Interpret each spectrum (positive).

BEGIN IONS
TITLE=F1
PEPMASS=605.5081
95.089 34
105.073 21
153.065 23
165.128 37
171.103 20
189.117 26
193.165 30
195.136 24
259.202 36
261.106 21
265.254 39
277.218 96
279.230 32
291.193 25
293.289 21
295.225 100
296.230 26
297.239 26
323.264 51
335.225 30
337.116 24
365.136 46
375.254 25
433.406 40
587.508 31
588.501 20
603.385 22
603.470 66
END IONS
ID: No annotation. RT = 8.9 min

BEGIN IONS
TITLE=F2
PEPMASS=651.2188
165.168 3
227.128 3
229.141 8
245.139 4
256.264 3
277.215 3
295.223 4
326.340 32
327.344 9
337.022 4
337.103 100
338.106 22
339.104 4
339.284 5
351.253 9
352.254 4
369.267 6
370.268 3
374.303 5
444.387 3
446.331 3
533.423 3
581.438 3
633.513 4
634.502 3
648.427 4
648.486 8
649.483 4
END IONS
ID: Composition C36H36NaO10+; not identified further. A better scan would help confirm this. RT = 8.2 min

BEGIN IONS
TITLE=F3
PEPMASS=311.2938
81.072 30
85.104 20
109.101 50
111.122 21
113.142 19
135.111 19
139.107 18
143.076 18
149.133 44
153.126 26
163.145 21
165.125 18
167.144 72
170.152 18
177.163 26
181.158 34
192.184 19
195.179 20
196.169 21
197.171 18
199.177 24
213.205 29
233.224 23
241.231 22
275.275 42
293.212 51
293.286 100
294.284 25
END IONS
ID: Composition C20H39O2+; not identified further. RT = 8.2 min

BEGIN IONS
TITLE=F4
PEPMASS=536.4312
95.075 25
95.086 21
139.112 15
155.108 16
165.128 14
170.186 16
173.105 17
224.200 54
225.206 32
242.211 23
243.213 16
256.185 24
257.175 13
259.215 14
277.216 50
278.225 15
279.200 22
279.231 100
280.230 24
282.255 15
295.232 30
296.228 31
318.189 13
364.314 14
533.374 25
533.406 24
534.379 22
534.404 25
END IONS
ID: By mass alone: 95.086 C7H11+. RT = 8.2 min

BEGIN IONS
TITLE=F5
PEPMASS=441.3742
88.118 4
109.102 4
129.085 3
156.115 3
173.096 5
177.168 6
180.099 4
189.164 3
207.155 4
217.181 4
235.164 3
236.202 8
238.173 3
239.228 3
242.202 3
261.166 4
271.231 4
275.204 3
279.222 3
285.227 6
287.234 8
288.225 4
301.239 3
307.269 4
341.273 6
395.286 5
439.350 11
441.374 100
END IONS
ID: Ion formula probably C30H49O2+. A better scan would help confirm this. RT = 8.1 min

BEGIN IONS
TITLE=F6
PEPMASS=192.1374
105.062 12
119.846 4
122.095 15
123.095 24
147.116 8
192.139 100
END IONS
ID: Composition C12H18NO+; not identified further. A better scan would help confirm this. RT = 8.1 min

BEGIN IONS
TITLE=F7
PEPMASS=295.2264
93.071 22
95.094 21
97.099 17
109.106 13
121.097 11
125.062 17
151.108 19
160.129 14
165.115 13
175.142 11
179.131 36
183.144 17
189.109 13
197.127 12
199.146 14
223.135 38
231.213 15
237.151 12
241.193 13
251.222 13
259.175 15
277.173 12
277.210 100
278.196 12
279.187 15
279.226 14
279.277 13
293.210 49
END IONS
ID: Ion formula probably C18H31O3+. Much of the strong signal is not assigned to this ion. RT = 8.6 min

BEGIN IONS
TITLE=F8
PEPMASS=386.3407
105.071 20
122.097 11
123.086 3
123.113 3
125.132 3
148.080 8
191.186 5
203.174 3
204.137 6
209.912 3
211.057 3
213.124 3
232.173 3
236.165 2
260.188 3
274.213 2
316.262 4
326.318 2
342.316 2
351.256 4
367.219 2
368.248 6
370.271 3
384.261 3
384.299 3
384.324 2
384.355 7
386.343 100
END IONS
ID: Ion formula probably C26H44NO+. RT = 8.2 min

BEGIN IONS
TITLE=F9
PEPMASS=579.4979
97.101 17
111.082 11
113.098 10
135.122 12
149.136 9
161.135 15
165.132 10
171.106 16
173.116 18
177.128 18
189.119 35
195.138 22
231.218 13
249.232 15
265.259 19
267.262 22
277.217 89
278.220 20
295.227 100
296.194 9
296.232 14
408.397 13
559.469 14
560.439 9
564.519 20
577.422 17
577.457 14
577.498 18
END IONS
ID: Ion formula probably C36H67O5+. RT = 8.8 min.
Peak assignments: 97.101 = C7H13+; 111.082 = C7H11O+; 173.116 = C9H17O3+; 177.128 = C12H17O+; 195.138 = C12H19O2+; 277.217 = C18H29O2+; 295.227 = C18H31O3+

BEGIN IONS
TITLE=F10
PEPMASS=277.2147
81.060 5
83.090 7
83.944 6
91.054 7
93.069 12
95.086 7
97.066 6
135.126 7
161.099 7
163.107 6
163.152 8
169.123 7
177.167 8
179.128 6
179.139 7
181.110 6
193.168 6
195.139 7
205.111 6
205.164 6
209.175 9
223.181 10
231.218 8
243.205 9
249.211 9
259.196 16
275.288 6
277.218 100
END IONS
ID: Ion formula probably C18H29O2+. A better scan would help confirm this. RT = 8.0 min

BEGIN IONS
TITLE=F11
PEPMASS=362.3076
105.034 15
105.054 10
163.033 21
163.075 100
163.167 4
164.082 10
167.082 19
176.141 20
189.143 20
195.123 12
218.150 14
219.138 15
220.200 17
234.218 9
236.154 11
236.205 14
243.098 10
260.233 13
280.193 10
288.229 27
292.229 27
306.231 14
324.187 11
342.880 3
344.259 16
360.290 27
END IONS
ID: By mass alone: 105.054 C4H9O3+. Candidate ion formulas, none certain: C23H40NO2+ (score 0.25, explains 51%). RT = 8.8 min

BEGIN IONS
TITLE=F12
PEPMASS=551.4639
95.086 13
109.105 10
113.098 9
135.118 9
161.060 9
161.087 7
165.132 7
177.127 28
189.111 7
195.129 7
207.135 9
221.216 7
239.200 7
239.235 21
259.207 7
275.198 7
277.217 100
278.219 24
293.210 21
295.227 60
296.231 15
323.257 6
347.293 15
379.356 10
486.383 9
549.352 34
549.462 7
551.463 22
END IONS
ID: Ion formula probably C34H63O5+. RT = 8.6 min.
Peak assignments: 95.086 = C7H11+; 135.118 = C10H15+; 161.060 = C10H9O2+; 177.127 = C12H17O+; 189.111 = C9H17O4+; 239.200 = C15H27O2+; 239.235 = C16H31O+; 259.207 = C18H27O+; 275.198 = C18H27O2+; 277.217 = C18H29O2+; 293.210 = C18H29O3+; 295.227 = C18H31O3+; 323.257 = C20H35O3+; 347.293 = C23H39O2+; 379.356 = C25H47O2+; 551.463 = C34H63O5+ precursor

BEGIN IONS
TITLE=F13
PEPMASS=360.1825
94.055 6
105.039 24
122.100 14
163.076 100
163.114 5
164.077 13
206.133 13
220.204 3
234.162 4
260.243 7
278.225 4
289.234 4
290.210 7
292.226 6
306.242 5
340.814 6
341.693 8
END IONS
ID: [M+NH4]+ of C20H22O5; a weak lead is Di(propylene glycol) dibenzoate, CC(COCC(C)OC(=O)c1ccccc1)OC(=O)c1ccccc1 or something close to it. A better scan would help confirm this. RT = 8.8 min.
Ranked candidates for C20H22O5 [M+NH4]+: 0.26 Di(propylene glycol) dibenzoate, CC(COCC(C)OC(=O)c1ccccc1)OC(=O)c1ccccc1; 0.09 2-(2-benzoyloxypropoxy)propyl benzoate, CC(COC(=O)c1ccccc1)OCC(C)OC(=O)c1ccccc1; 0.08 2-(1-benzoyloxypropan-2-yloxy)propyl benzoate, CC(COC(=O)c1ccccc1)OC(C)COC(=O)c1ccccc1; 0.06 3-(3-benzoyloxypropoxy)propyl benzoate, O=C(OCCCOCCCOC(=O)c1ccccc1)c1ccccc1; 0.51 not listed
Peak assignments: 163.076 = C10H11O2+

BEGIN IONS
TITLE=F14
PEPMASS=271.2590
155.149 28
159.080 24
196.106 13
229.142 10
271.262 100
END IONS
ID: Ion formula probably C17H35O2+. A better scan would help confirm this. RT = 8.5 min

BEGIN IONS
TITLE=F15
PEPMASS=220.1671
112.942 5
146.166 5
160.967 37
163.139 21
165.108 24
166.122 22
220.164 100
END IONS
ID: Mass differences fit C2H2O3 to 146.166. By mass alone: 146.166 C7H20N3+. RT = 8.9 min

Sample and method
Source given for the study: environmental samples
Acquired on: maXis
This injection: treatment: cadaver decomposition; method: reverse phase C18, positive ESI, maXis II; setting: semi-arid steppe facility; material: soil swab near human cadaver
Title: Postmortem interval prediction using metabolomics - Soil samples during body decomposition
